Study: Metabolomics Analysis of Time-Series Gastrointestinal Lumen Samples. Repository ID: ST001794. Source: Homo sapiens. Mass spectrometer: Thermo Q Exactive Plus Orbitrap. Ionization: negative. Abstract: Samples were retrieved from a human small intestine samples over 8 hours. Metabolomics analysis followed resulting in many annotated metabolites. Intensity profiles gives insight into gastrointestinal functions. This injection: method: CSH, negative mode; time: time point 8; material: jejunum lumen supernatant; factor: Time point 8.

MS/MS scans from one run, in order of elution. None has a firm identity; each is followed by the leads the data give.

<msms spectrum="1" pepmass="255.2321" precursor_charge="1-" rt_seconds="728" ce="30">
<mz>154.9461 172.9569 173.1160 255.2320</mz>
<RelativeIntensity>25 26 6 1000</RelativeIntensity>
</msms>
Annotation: Best ion formula, uncertain: C16H31O2-.

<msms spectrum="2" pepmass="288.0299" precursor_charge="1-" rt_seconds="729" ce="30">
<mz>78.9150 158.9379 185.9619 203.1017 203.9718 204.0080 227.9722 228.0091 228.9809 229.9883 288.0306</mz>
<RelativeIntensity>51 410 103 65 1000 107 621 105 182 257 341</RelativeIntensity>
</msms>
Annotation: Reads as inorganic or metal-containing ion.

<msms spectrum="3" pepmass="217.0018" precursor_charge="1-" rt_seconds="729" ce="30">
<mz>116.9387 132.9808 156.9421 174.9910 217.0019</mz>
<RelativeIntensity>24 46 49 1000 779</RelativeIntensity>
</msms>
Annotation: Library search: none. Tentative formulas, best first: C7H6ClN2O4- 0.24. Neutral losses: C2H2O to 174.9910.

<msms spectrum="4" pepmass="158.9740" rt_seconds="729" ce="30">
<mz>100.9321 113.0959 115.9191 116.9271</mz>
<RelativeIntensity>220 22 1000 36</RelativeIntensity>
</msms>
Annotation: Reads as inorganic or metal-containing ion.

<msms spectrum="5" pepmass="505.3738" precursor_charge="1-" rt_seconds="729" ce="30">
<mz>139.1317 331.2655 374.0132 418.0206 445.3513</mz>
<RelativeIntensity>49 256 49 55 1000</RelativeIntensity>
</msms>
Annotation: Best ion formula, uncertain: C27H53O8-.
Peaks:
445.3513 = C25H49O6- (loss of C2H4O2)

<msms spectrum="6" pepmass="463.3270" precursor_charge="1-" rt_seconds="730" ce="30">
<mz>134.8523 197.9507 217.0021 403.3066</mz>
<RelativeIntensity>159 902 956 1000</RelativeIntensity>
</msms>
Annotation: Best ion formula, uncertain: C24H47O8-. A better scan would help confirm this. Much of the strong signal is not assigned to this ion.

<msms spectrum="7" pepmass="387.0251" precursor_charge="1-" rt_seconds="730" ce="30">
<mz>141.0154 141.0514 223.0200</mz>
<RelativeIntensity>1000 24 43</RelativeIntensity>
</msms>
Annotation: Probably not a sample metabolite as such: salt cluster ion, C10H15O10Na4-.

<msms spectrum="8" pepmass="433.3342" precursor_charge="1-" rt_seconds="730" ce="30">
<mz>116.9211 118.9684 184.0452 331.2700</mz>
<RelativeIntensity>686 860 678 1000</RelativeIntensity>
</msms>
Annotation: Best ion formula, uncertain: C27H45O4-. A better scan would help confirm this. Much of the strong signal is not assigned to this ion.

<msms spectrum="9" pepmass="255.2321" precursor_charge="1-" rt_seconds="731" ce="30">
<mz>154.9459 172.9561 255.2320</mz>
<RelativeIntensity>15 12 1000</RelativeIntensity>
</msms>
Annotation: Best ion formula, uncertain: C16H31O2-.

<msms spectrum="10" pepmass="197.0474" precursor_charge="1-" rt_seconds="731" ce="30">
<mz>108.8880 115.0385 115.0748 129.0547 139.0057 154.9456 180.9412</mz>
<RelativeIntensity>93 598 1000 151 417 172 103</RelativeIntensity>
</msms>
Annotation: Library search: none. Tentative formulas, best first: C6H13O5S- 0.72. If right, neutral C6H14O5S, [M-H]-. If C6H13O5S-: fragment formulas: 139.0057 C3H7O4S-, 129.0547 C6H9O3-, 115.0748 C6H11O2-, 115.0385 C5H7O3-.

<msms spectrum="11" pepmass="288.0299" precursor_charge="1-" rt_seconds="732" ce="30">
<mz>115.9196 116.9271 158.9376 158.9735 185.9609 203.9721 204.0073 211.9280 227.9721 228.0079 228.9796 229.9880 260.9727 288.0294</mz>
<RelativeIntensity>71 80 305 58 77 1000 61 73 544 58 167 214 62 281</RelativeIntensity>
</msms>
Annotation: Reads as inorganic or metal-containing ion.

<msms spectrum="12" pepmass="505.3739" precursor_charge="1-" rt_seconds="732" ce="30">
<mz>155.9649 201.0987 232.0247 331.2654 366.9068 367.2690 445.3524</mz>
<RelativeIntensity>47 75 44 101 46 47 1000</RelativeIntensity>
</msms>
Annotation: Best ion formula, uncertain: C27H53O8-.
Peaks:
445.3524 = C25H49O6- (loss of C2H4O2)
367.2690 = C18H39O7-

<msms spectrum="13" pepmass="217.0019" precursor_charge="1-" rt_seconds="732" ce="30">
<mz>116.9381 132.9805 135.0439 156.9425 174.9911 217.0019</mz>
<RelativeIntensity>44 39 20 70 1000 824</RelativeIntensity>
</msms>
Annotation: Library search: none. Tentative formulas, best first: C4H11O6P2- 0.35. Neutral losses: C2H2O to 174.9911.

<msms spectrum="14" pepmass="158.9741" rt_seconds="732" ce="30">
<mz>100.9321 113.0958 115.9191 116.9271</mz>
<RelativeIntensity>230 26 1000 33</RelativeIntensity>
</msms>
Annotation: Reads as inorganic or metal-containing ion.

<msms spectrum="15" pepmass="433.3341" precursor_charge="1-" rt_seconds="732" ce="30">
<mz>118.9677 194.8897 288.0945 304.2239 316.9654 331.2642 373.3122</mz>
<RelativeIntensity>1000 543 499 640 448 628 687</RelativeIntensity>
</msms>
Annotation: Best ion formula, uncertain: C27H45O4-. A better scan would help confirm this. Much of the strong signal is not assigned to this ion.

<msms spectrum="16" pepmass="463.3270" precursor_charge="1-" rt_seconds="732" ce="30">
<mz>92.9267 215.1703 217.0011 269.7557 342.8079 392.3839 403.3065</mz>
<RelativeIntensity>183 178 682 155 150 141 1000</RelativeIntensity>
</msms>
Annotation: Best ion formula, uncertain: C24H47O8-. A better scan would help confirm this.

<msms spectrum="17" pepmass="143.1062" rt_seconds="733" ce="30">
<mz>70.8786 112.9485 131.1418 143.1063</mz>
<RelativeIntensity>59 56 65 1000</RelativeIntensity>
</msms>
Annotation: Best ion formula, uncertain: C8H15O2-.

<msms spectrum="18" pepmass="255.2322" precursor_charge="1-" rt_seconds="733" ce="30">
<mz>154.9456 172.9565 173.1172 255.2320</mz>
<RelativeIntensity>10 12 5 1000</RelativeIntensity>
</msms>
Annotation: Best ion formula, uncertain: C16H31O2-.

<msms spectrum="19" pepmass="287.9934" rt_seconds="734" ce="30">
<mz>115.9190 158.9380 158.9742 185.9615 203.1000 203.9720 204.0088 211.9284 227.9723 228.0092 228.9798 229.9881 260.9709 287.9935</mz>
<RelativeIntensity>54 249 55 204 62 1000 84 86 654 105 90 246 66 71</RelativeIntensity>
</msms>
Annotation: Reads as inorganic or metal-containing ion. The spectrum may be mixed.

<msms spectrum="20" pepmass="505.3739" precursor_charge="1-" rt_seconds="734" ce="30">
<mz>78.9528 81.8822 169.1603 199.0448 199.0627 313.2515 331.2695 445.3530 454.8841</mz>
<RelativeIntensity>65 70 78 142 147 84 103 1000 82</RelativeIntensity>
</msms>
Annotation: Best ion formula, uncertain: C27H53O8-. A better scan would help confirm this.
Peaks:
445.3530 = C25H49O6- (loss of C2H4O2)
199.0448 = C5H11O8-

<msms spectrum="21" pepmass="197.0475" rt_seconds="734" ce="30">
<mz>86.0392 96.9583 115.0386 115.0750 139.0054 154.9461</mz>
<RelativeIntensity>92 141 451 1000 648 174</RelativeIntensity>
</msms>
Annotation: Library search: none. Tentative formulas, best first: C6H13O5S- 0.77. If right, neutral C6H14O5S, [M-H]-. If C6H13O5S-: assigned ions: 139.0054 C3H7O4S-, 115.0750 C6H11O2-, 115.0386 C5H7O3-, 96.9583 HO4S-.

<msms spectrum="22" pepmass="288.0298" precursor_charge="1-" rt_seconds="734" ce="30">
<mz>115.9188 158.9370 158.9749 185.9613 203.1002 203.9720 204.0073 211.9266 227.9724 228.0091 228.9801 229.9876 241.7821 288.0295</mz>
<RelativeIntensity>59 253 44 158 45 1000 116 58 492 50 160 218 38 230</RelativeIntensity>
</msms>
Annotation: Reads as inorganic or metal-containing ion.

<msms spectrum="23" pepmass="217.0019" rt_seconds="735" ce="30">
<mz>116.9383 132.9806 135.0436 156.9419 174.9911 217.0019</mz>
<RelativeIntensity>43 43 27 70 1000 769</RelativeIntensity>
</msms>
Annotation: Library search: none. Tentative formulas, best first: C4H11O6P2- 0.49. Neutral losses: C2H2O to 174.9911.

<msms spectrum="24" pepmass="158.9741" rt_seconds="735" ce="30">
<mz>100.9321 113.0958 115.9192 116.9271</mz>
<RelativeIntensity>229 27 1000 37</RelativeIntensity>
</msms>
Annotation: Reads as inorganic or metal-containing ion.

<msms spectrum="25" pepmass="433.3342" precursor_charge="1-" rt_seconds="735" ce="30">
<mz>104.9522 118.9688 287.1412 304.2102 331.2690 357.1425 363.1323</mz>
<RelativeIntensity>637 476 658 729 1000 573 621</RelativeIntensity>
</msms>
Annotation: Best ion formula, uncertain: C27H45O4-. A better scan would help confirm this. Much of the strong signal is not assigned to this ion.

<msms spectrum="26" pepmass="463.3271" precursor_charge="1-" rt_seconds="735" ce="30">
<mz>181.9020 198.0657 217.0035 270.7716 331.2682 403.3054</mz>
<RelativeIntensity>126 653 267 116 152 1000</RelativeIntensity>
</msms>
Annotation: Best ion formula, uncertain: C24H47O8-. A better scan would help confirm this. Much of the strong signal is not assigned to this ion.

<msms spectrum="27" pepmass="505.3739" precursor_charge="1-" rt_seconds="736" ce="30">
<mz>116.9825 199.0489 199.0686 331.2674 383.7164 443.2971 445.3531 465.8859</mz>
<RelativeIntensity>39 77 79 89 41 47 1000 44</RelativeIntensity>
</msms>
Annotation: Best ion formula, uncertain: C27H53O8-.
Peaks:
445.3531 = C25H49O6- (loss of C2H4O2)
443.2971 = C24H43O7- (loss of C3H10O)

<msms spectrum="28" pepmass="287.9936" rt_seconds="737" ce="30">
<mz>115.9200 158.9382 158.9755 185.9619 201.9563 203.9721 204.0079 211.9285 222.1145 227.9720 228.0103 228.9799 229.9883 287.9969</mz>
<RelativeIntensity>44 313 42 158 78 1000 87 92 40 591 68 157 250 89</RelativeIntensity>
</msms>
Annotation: Reads as inorganic or metal-containing ion. The spectrum may be mixed.

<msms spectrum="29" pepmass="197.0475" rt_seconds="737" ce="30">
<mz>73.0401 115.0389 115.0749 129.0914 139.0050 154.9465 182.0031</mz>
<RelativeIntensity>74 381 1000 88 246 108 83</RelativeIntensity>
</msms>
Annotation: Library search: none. Tentative formulas, best first: C6H13O5S- 0.87. If right, neutral C6H14O5S, [M-H]-. If C6H13O5S-: peaks explained: 139.0050 C3H7O4S-, 115.0749 C6H11O2-, 115.0389 C5H7O3-.
